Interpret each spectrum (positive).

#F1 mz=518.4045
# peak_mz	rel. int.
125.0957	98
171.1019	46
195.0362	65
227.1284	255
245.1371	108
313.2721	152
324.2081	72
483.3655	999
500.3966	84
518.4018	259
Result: Ion formula probably C28H56NO7+. The call may need more than this one scan. Elutes at 2.5 min.

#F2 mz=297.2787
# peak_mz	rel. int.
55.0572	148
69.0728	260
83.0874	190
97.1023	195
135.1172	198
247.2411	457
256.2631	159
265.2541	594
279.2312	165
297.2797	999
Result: A weak lead: FA 18:1 methyl ester, C19H36O2, [M+H]+. Elutes at 2.5 min.

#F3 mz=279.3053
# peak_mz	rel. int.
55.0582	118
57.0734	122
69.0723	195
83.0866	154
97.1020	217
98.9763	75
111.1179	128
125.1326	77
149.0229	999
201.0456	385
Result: The ion is C20H39+. Some main peaks are unassigned, so the spectrum may be mixed. Elutes at 2.6 min.

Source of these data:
Species: Homo sapiens
Method: QTOF positive mode
Material: white subcutaneous adipose tissue
Data set: Metabolomics Workbench ST000662 - GNPS - Lipidomics of hormone-sensitive lipase variants
Tags: Metabolomics Workbench, ST000662, MS analysis
MassIVE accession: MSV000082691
